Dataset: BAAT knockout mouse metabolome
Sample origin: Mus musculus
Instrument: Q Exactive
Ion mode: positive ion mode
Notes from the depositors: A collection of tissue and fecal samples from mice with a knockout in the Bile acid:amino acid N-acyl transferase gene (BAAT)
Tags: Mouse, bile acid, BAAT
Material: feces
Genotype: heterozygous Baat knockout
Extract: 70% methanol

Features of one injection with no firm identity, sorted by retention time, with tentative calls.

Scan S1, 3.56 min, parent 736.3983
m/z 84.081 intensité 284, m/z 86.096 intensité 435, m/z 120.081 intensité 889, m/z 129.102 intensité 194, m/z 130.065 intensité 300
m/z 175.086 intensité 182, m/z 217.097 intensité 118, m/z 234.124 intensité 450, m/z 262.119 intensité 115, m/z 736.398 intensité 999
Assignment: Ion C33H54N9O10+, likely [M+H]+ of C33H53N9O10; structure open.
Ranked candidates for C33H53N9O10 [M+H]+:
- 16% CC(C)CC(NC(=O)C(Cc1ccccc1)NC(=O)C(N)CC(N)=O)C(=O)NC(C)C(=O)NCC(=O)NC(CO)C(=O)NC(CCCCN)C(=O)O (in silico)
- 84% something else
Peak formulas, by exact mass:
- 84.081 = C5H10N+
- 86.096 = C5H12N+
- 120.081 = C8H10N+
- 129.102 = C6H13N2O+
- 130.065 = C9H8N+
- 175.086 = C10H11N2O+
- 217.097 = C12H13N2O2+
- 234.124 = C12H16N3O2+
- 262.119 = C13H16N3O3+
- 736.398 = precursor

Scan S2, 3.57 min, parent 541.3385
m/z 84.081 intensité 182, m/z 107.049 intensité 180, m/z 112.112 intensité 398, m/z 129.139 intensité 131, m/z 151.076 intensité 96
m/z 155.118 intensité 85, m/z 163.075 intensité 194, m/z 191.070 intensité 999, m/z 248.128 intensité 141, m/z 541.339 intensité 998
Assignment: Ion C30H45N4O5+, likely [M+H]+ of C30H44N4O5; structure open.
Peak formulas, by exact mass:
- 84.081 = C5H10N+
- 107.049 = C7H7O+
- 112.112 = C7H14N+
- 129.139 = C7H17N2+
- 151.076 = C9H11O2+
- 155.118 = C8H15N2O+
- 163.075 = C10H11O2+
- 191.070 = C11H11O3+
- 248.128 = C14H18NO3+
- 541.339 = precursor

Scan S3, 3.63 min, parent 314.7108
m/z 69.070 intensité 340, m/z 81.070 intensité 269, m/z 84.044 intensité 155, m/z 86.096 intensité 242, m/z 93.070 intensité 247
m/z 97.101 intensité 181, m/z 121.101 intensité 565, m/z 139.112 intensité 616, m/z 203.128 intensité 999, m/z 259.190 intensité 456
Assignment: Small ions: 97.101 C7H13+, 93.070 C7H9+, 86.096 C5H12N+, 84.044 C4H6NO+, 81.070 C6H9+, 69.070 C5H9+. Possible markers: 86.096 (leucine or isoleucine immonium), 84.044 (glutamate or glutamine fragment).

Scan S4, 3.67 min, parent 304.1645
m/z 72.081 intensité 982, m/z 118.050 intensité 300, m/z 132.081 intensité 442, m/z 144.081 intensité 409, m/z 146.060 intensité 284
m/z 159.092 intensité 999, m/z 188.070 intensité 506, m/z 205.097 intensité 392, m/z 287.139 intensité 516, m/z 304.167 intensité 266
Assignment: Likely Val-trp, CC(C)C(N)C(=O)NC(Cc1c[nH]c2ccccc12)C(=O)O or a close isomer (C16H21N3O3, [M+H]+). Class: Carboxylic acids and derivatives.
Ranked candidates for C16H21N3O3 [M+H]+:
- 72% Val-trp, CC(C)C(N)C(=O)NC(Cc1c[nH]c2ccccc12)C(=O)O
- 4% tryptophylvaline, CC(C)C(NC(=O)C(N)Cc1c[nH]c2ccccc12)C(=O)O
- 3% 2-(2-aminopentanoylamino)-3-(1H-indol-3-yl)propanoic acid, CCCC(N)C(=O)NC(Cc1c[nH]c2ccccc12)C(=O)O
- 21% something else
Peak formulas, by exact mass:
- 72.081 = C4H10N+
- 118.050 = C4H8NO3+ (loss of C12H14N2)
- 132.081 = C9H10N+ (loss of C7H12N2O3)
- 144.081 = C10H10N+ (loss of C6H12N2O3)
- 146.060 = C9H8NO+ (loss of C7H14N2O2)
- 159.092 = C10H11N2+ (loss of C6H11NO3)
- 188.070 = C11H10NO2+ (loss of C5H12N2O)
- 205.097 = C11H13N2O2+ (loss of C5H9NO)
- 287.139 = C16H19N2O3+ (loss of NH3)
- 304.167 = precursor

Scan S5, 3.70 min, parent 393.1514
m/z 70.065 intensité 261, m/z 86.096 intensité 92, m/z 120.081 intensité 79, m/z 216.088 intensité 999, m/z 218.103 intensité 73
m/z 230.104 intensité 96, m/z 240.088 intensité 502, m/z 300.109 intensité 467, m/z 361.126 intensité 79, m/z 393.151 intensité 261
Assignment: [M+H]+ of C16H20N6O6; best candidate, uncertain: COC(=O)NC(C(=O)OC)C(O)Cc1c(C)nc2n(C)c3nc[nH]c3c(=O)n12.
Ranked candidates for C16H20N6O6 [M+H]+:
- 67% COC(=O)NC(C(=O)OC)C(O)Cc1c(C)nc2n(C)c3nc[nH]c3c(=O)n12
- 33% something else
Peak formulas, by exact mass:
- 70.065 = C4H8N+
- 86.096 = C5H12N+
- 120.081 = C8H10N+
- 216.088 = C10H10N5O+ (loss of C6H11NO5)
- 230.104 = C11H12N5O+ (loss of C5H9NO5)
- 240.088 = C12H10N5O+ (loss of C4H11NO5)
- 300.109 = C14H14N5O3+ (loss of C2H7NO3)
- 361.126 = C15H17N6O5+ (loss of CH4O)
- 393.151 = precursor

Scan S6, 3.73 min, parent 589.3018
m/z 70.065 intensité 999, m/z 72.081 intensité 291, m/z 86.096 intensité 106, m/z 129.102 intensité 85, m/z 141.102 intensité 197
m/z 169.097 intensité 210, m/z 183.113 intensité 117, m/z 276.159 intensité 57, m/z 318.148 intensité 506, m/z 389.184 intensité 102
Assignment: Tentative composition C33H41N4O6+. The call may need more than this one scan.
Ranked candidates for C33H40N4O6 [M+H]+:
- 27% CCC1=C(C)C(C=c2[nH]c(=Cc3[nH]c(CC4NC(=O)C(C)=C4CC)c(C)c3CCC(=O)O)c(CCC(=O)O)c2C)=NC1=O
- 73% something else
Peak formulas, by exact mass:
- 70.065 = C4H8N+
- 72.081 = C4H10N+
- 86.096 = C5H12N+
- 129.102 = C6H13N2O+
- 141.102 = C7H13N2O+
- 169.097 = C8H13N2O2+
- 183.113 = C9H15N2O2+
- 276.159 = C16H22NO3+
- 318.148 = C21H20NO2+
- 389.184 = C21H27NO6+•

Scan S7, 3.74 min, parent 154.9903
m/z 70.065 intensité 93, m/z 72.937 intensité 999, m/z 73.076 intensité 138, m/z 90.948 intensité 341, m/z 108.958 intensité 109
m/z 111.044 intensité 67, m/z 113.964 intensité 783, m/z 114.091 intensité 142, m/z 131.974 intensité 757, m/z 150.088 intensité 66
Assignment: Likely inorganic or metal-containing ion.

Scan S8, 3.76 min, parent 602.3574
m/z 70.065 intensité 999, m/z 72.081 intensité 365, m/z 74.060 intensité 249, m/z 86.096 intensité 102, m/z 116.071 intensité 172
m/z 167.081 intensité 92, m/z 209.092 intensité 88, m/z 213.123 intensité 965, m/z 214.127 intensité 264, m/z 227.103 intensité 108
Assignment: Tentative composition C27H49N6O9+. The selected precursor is its M+1 isotope peak.

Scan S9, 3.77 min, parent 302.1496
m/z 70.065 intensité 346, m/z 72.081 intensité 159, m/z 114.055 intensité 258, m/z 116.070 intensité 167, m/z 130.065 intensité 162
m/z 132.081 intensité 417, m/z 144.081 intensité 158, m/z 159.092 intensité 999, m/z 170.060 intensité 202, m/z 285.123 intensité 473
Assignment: Likely trp-pro, NC(Cc1c[nH]c2ccccc12)C(=O)N1CCCC1C(=O)O or a close isomer (C16H19N3O3, [M+H]+).
Ranked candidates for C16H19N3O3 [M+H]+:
- 80% trp-pro, NC(Cc1c[nH]c2ccccc12)C(=O)N1CCCC1C(=O)O
- 20% something else
Peak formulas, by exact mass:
- 70.065 = C4H8N+
- 72.081 = C4H10N+
- 114.055 = C5H8NO2+ (loss of C11H12N2O)
- 116.070 = C5H10NO2+ (loss of C11H10N2O)
- 130.065 = C9H8N+ (loss of C7H12N2O3)
- 132.081 = C9H10N+ (loss of C7H10N2O3)
- 144.081 = C10H10N+ (loss of C6H10N2O3)
- 159.092 = C10H11N2+ (loss of C6H9NO3)
- 170.060 = C11H8NO+ (loss of C5H12N2O2)
- 285.123 = C16H17N2O3+ (loss of NH3)

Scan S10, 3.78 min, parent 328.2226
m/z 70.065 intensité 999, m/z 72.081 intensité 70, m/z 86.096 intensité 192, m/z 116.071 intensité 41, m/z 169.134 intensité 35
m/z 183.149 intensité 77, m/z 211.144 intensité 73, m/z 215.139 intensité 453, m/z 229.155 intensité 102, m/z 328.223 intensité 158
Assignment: Tentatively CCC(C)C(NC(=O)C1CCCN1C(=O)C(N)C(C)C)C(=O)O or a related isomer (C16H29N3O4, [M+H]+).
Ranked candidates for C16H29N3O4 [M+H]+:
- 28% Ile-Pro-Val, CCC(C)C(N)C(=O)N1CCCC1C(=O)NC(C(=O)O)C(C)C
- 10% Leu-Pro-Val, CC(C)CC(N)C(=O)N1CCCC1C(=O)NC(C(=O)O)C(C)C
- 3% CCC(C)C(NC(=O)C1CCCN1C(=O)C(N)C(C)C)C(=O)O
- 59% something else
Peak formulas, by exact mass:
- 70.065 = C4H8N+
- 72.081 = C4H10N+
- 86.096 = C5H12N+
- 116.071 = C5H10NO2+
- 183.149 = C10H19N2O+ (loss of C6H11NO3)
- 211.144 = C11H19N2O2+ (loss of C5H11NO2)
- 215.139 = C10H19N2O3+ (loss of C6H11NO)
- 229.155 = C11H21N2O3+ (loss of C5H9NO)
- 328.223 = precursor

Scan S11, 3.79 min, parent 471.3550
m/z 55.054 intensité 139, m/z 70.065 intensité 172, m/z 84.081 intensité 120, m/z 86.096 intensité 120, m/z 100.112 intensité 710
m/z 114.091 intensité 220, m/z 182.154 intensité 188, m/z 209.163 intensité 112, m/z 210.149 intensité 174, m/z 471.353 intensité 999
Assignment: [M+H]+ of C24H46N4O5; best candidate, uncertain: NCCCCCCNC(=O)CCCCC(=O)NCCCCCCNC(=O)CCCCC(=O)O.
Ranked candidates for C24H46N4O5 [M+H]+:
- 62% NCCCCCCNC(=O)CCCCC(=O)NCCCCCCNC(=O)CCCCC(=O)O
- 38% something else
Peak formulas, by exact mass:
- 55.054 = C4H7+
- 70.065 = C4H8N+
- 84.081 = C5H10N+
- 86.096 = C5H12N+
- 100.112 = C6H14N+
- 114.091 = C6H12NO+
- 182.154 = C11H20NO+
- 210.149 = C12H20NO2+
- 471.353 = precursor

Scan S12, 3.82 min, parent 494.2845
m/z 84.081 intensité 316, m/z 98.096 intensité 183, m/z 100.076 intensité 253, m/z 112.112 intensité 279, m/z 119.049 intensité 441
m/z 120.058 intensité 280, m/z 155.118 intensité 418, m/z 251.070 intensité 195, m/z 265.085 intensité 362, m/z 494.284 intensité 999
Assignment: Ion C28H37N4O4+, likely [M+H]+ of C28H36N4O4; structure open. The selected precursor is its M+1 isotope peak.

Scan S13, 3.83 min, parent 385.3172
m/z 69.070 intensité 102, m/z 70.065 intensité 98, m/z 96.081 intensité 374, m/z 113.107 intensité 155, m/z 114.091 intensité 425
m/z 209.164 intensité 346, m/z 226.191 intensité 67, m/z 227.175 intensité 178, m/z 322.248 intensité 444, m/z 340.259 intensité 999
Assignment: Mass differences fit C2H7N to 340.259. Ranked ion formulas (unconfirmed): C20H41N4O3+ (90% of fragment height). If right, neutral C20H40N4O3, [M+H]+. Assuming C20H41N4O3+: main product ions: 340.259 C18H34N3O3+, 322.248 C18H32N3O2+, 227.175 C12H23N2O2+, 226.191 C12H24N3O+, 209.164 C12H21N2O+, 114.091 C6H12NO+, 113.107 C6H13N2+, 96.081 C6H10N+, 70.065 C4H8N+, 69.070 C5H9+.

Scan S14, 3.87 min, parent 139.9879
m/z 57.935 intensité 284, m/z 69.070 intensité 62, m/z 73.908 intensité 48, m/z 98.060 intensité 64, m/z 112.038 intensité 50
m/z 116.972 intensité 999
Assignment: Likely inorganic or metal-containing ion. A better scan would help confirm this.

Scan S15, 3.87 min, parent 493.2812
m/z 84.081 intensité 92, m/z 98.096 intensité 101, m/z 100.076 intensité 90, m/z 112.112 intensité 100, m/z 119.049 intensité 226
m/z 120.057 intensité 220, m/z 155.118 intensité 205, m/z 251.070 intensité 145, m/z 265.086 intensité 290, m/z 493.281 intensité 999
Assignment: Ion C28H37N4O4+, likely [M+H]+ of C28H36N4O4; structure open.
Ranked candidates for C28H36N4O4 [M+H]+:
- 24% O=C1C2c3cc(ccc3OC2c2ccc(O)cc2)C2CC(O)=NCCCN1CCCCNCCCN2
- 20% O=C1CC2NCCCNCCCCN(CCCN1)C(=O)C=Cc1ccc(O)c(c1)Oc1ccc2cc1
- 6% O=C1CC2NCCCNCCCCN(CCCN1)C(=O)C1c3c(cccc32)OC1c1ccc(O)cc1
- 3% O=C1CC2NCCCCNCCCN(CCCN1)C(=O)C1c3cc2ccc3OC1c1ccc(O)cc1
- 47% something else
Peak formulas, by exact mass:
- 84.081 = C5H10N+
- 98.096 = C6H12N+
- 100.076 = C5H10NO+
- 112.112 = C7H14N+
- 119.049 = C8H7O+
- 120.057 = C8H8O+•
- 155.118 = C8H15N2O+
- 251.070 = C16H11O3+
- 265.086 = C17H13O3+
- 493.281 = precursor
